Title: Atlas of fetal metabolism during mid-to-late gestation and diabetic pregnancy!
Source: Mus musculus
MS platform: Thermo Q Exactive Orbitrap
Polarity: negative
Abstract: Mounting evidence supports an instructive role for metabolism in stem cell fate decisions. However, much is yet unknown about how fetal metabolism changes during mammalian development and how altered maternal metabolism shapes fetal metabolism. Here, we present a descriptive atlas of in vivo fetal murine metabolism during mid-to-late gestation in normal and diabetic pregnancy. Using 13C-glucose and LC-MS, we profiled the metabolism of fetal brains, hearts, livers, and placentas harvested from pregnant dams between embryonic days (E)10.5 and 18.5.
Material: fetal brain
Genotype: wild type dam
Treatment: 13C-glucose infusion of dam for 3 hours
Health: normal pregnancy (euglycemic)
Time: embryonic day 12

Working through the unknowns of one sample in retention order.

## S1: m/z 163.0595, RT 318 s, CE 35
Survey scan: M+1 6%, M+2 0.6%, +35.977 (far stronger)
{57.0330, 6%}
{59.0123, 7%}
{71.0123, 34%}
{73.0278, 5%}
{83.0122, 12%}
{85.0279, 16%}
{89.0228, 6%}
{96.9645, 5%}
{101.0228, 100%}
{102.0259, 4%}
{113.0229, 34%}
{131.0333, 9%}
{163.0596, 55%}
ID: Ion formula C6H11O5-; adduct and structure open. Some main peaks are unassigned, so the spectrum may be mixed.

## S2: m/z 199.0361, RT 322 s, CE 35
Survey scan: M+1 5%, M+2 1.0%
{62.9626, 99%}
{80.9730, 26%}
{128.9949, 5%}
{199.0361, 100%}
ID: Tentative composition C5H12O6P-. Some main peaks are unassigned, so the spectrum may be mixed.

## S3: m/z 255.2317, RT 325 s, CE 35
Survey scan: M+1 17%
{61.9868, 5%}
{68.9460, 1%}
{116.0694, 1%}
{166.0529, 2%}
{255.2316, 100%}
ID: Ion formula C16H31O2-; adduct and structure open.

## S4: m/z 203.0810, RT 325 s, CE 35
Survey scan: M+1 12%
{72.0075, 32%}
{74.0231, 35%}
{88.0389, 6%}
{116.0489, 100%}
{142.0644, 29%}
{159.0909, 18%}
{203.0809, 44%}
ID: Tentative composition C11H11N2O2-. The call may need more than this one scan. Some main peaks are unassigned, so the spectrum may be mixed.

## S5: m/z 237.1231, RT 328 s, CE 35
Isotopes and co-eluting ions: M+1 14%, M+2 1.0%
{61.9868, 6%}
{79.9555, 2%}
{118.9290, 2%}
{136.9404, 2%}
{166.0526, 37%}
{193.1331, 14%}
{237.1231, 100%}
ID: Tentative composition C12H17N2O3-. A better scan would help confirm this.

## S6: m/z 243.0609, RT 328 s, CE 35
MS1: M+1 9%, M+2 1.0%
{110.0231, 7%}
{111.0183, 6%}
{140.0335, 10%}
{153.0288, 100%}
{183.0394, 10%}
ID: [M-H]- of C9H12N2O6: Pseudouridine, O=c1[nH]cc(C2OC(CO)C(O)C2O)c(=O)[nH]1.

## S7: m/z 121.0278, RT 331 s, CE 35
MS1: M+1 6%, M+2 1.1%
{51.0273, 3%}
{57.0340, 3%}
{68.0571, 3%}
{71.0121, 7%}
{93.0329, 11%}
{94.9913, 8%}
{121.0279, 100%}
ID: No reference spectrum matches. No formula scored well. Neutral losses: CO to 93.0329. Low-mass fragments fit 57.0340 C3H5O-.

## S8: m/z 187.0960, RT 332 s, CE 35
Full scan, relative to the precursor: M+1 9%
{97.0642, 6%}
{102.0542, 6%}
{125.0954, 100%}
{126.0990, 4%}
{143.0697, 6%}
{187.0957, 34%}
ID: Ion formula C9H15O4-; adduct and structure open. A better scan would help confirm this. Some main peaks are unassigned, so the spectrum may be mixed.

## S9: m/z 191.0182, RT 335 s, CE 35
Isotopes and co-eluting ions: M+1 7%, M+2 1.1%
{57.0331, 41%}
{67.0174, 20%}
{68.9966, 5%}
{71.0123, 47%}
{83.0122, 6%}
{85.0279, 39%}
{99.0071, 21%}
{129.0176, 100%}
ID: Ion formula C6H7O7-; adduct and structure open. Some main peaks are unassigned, so the spectrum may be mixed.

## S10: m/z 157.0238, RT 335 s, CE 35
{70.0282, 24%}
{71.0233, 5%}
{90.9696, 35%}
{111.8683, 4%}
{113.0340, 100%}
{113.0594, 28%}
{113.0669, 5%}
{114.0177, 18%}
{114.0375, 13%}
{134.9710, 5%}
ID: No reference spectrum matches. No formula scored well. Neutral losses: CO2 to 113.0340. The spectrum may be mixed.

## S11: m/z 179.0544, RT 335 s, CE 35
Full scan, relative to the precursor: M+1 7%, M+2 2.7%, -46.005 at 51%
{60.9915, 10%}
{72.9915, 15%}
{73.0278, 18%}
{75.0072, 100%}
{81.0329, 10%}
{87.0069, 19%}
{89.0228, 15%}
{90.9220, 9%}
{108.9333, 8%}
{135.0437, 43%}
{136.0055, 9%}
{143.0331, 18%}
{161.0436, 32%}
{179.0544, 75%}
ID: Ion formula C6H11O6-; adduct and structure open. A better scan would help confirm this. Some main peaks are unassigned, so the spectrum may be mixed.

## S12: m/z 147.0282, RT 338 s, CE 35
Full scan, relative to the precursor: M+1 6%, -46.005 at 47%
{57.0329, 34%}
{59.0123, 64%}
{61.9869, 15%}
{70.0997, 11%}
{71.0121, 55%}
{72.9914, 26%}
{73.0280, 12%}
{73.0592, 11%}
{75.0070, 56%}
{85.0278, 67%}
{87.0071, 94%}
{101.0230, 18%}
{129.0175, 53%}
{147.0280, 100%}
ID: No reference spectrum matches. No formula scored well. Neutral losses: H2O to 129.0175, CH2O2 to 101.0230, C2H4O2 to 87.0071, C2H2O3 to 73.0280.

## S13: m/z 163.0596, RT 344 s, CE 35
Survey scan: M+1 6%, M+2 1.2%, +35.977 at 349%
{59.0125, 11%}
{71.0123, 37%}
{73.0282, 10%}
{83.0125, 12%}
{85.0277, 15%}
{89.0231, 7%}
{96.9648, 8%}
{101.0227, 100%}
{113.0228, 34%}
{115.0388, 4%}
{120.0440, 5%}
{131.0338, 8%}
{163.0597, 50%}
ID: Ion formula C6H11O5-; adduct and structure open. Some main peaks are unassigned, so the spectrum may be mixed.

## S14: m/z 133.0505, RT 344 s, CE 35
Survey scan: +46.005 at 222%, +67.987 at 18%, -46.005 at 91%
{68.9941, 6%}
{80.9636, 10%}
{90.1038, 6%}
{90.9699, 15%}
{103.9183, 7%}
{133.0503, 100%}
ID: Tentative composition C5H9O4-.

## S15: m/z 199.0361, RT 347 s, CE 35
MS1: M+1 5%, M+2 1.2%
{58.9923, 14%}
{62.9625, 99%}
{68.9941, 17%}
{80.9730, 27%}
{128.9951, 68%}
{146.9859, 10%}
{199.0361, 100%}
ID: Tentative composition C5H12O6P-.
